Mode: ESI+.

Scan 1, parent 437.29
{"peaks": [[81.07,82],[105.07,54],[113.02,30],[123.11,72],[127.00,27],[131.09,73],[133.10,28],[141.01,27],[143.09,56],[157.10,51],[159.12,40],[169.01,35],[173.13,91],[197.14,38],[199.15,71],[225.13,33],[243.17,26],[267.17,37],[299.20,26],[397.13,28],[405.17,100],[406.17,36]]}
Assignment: Composition C25H41O6+; not identified further. Retention 4.0 min.

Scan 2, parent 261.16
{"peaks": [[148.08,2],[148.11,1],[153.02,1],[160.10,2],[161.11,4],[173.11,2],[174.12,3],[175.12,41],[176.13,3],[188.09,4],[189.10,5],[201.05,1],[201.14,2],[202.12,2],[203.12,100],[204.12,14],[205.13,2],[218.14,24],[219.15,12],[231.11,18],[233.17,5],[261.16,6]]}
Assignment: Tentative composition C15H21N2O2+. Retention 2.6 min.
Possible structures for C15H20N2O2 [M+H]+ (probability): Collacyclumin A, CC(=O)C1=CC(C2=C(C)C(=O)C(C)(C)N2)=NC1(C)C 0.14; CC(=O)CCN(C)c1ccc2c(c1)CCC(=O)N2C 0.05; none of these 0.81

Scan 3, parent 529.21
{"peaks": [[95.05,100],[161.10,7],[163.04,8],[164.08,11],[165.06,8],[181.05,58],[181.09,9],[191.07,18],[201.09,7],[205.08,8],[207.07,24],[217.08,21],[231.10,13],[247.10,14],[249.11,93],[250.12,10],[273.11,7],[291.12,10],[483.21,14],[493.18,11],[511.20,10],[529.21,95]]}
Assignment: C28H33O10+; most likely C28H32O10 as [M+H]+. No structure assigned. Likely class: Organooxygen compounds. Retention 2.9 min.

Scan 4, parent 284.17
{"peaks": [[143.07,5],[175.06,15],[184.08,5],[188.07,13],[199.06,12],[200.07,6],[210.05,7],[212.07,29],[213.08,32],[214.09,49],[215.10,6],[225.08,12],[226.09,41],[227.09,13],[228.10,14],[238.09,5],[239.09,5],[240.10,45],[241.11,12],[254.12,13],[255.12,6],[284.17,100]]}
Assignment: Tentative composition C18H22NO2+. Retention 3.1 min.

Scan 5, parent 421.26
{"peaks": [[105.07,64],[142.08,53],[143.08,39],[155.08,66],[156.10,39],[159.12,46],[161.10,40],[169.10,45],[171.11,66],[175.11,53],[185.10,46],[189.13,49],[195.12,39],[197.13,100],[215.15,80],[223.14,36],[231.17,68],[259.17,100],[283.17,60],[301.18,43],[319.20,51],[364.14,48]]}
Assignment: Tentative composition C24H37O6+. Retention 2.7 min.

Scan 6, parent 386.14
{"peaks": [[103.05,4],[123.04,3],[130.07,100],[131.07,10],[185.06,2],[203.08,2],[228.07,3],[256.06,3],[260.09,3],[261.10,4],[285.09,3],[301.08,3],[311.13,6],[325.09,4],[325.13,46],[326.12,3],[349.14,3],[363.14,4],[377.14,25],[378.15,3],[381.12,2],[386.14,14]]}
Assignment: Tentative composition C17H24NO9+. Another ion of the same compound would help confirm this. Retention 2.6 min.

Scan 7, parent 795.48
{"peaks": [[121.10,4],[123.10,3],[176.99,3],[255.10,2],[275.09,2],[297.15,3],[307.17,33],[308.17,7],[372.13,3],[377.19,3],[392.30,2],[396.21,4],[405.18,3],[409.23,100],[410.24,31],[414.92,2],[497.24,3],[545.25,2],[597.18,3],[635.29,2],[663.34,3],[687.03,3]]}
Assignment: Tentative composition C48H68NaO8+. Another ion of the same compound would help confirm this. Retention 4.3 min.

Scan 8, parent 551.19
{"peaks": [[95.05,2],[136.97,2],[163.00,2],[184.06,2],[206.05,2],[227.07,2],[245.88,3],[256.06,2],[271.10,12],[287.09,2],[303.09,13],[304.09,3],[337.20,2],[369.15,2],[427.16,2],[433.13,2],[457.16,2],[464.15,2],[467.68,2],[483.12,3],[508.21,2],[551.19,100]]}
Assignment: C28H32NaO10+; most likely C28H32O10 as [M+Na]+. No structure assigned. Another ion of the same compound would help confirm this. Retention 2.9 min.

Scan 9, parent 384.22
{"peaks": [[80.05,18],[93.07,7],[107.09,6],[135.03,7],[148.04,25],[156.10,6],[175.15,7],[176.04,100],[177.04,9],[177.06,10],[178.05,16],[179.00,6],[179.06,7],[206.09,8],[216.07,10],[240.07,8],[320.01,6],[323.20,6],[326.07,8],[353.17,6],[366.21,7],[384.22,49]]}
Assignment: Tentative composition C23H30NO4+. Retention 3.2 min.

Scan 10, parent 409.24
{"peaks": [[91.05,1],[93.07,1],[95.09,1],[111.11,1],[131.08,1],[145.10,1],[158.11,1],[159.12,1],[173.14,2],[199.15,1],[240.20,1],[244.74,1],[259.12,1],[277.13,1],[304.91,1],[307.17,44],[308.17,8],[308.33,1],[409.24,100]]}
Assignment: C24H34NaO4+; most likely C24H34O4 as [M+Na]+. No structure assigned. A better scan would help confirm this. Retention 4.3 min.

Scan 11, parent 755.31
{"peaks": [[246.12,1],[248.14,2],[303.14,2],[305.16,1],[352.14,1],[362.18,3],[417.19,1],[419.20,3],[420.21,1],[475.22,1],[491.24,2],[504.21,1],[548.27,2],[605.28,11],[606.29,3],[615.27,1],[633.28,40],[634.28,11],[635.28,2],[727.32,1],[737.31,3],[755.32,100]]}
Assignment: [M+Na]+ of C36H44N8O9; probably CC(C)C1NC(=O)CNC(=O)C2CCCN2C(=O)C(Cc2c[nH]c3ccccc23)NC(=O)CNC(=O)C(C(O)c2ccc(O)cc2)NC(=O)CNC1=O or a near isomer. Likely class: Carboxylic acids and derivatives. Retention 2.6 min.
Possible structures for C36H44N8O9 [M+Na]+ (probability): CC(C)C1NC(=O)CNC(=O)C2CCCN2C(=O)C(Cc2c[nH]c3ccccc23)NC(=O)CNC(=O)C(C(O)c2ccc(O)cc2)NC(=O)CNC1=O 0.45; CC(C)C1NC(=O)CNC(=O)C(Cc2c[nH]c3ccccc23)NC(=O)CNC(=O)C(C(O)c2ccc(O)cc2)NC(=O)CNC(=O)C2CCCN2C1=O (in silico) 0.03; none of these 0.52

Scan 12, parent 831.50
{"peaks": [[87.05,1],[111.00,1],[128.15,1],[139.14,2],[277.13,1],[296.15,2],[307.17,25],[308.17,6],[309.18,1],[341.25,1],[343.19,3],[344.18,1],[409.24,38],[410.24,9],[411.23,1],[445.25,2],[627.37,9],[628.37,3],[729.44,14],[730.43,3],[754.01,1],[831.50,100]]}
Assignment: C48H72NaO10+; most likely C48H72O10 as [M+Na]+. No structure assigned. Likely class: Prenol lipids. Retention 5.1 min.
Possible structures for C48H72O10 [M+Na]+ (probability): CCC(C)C(=O)OC1CC(C)C=C2C=CC(C)C(CCC(O)CC(O)CC(=O)OC3CC(=O)OC(CCC4C(C)C=CC5=CC(C)CC(OC(=O)C(C)CC)C54)C3)C21 0.48; CCC(C)(C)C(=O)OC1CC(C)C=C2C=CC(C)C(CCC3CC(OC(=O)CC(O)CC(O)CCC4C(C)C=CC5=CC(C)CC(OC(=O)C(C)C)C54)CC(=O)O3)C21 0.15; none of these 0.37

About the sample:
MS platform: Maxis II HD Bruker q-TOF
Run type: standard
Data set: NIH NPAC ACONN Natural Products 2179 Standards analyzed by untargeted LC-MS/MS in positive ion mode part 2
